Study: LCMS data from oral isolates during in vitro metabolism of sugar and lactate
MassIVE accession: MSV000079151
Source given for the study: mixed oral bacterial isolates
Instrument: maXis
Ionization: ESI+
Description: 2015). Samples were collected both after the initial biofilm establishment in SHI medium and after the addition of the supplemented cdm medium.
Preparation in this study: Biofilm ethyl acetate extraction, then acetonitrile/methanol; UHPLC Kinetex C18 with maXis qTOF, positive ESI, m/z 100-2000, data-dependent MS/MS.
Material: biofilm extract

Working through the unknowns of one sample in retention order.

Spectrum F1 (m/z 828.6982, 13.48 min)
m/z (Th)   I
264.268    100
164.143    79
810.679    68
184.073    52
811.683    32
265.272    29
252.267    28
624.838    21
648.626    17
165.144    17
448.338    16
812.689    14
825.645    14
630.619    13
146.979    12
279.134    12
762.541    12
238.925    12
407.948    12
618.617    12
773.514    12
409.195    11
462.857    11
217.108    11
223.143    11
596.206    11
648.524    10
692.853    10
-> Losses from the precursor: H2O to 810.679, C6H12O6 to 648.626. No formula scored well. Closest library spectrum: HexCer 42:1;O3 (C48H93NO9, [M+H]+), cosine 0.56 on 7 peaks; too weak to name it.

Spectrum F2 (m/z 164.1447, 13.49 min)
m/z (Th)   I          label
164.144    100        precursor
135.105    36
134.097    23         C9H12N+ loss of C2H6
149.120    9
148.113    8          C10H14N+ loss of CH4
162.125    6
136.108    5
121.090    4
150.119    3
122.092    3
131.067    2
137.083    2
119.070    2
120.083    2
162.107    2
137.109    2
95.069     2
132.078    2
147.087    2
146.095    2
134.869    2
136.937    1
-> Likely formula C11H17N ([M+H]+, ion C11H18N+). A better scan would help confirm this.

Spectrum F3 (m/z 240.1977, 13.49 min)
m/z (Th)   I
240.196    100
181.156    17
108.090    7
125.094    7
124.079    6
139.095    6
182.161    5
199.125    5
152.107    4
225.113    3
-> Ion formula probably C14H26NO2+. A better scan would help confirm this.

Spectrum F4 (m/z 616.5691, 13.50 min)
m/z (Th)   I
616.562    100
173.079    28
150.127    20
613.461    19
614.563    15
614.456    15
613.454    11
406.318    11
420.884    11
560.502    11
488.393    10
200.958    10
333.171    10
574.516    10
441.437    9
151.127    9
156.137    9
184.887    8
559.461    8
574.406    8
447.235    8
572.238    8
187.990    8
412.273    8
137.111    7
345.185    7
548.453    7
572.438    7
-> Losses from the precursor: C3H6 to 574.516, C4H8 to 560.502. No formula scored well. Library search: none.

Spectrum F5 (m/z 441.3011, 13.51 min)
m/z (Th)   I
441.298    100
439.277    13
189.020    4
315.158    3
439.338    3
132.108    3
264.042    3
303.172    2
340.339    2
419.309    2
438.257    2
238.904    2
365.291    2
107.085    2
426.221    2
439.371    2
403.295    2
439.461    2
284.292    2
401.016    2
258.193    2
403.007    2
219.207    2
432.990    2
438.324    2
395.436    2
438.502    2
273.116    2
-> Ion formula probably C26H42NaO4+. Another ion of the same compound would help confirm this.

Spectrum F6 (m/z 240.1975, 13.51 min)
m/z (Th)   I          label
240.195    100        precursor
181.156    25         C12H21O+ loss of C2H5NO
125.098    22         C8H13O+
152.109    17
222.186    12         C14H24NO+ loss of H2O
107.083    10
95.089     8
128.106    7          C7H14NO+
147.069    7
97.102     7          C7H13+
195.093    6
173.067    6
223.125    5
148.964    4
214.150    4
-> Ion formula probably C14H26NO2+. A better scan would help confirm this.

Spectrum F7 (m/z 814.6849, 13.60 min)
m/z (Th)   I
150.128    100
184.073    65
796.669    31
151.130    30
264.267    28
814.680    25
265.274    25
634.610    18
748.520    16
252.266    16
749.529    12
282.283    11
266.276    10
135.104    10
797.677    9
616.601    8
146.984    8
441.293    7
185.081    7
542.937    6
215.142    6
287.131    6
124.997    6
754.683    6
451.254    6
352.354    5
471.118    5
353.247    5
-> Losses from the precursor: H2O to 796.669, C6H12O6 to 634.610. Fragments with one fitting formula: 150.128 C10H16N+. No formula scored well. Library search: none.

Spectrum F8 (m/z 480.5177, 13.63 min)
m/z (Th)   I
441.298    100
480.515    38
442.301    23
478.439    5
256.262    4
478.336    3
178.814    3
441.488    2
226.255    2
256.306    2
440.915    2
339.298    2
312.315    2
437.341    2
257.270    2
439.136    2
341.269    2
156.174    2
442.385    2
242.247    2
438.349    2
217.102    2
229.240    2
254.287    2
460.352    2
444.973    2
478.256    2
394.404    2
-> Ion formula probably C32H66NO+. Some main peaks are unassigned, so the spectrum may be mixed.
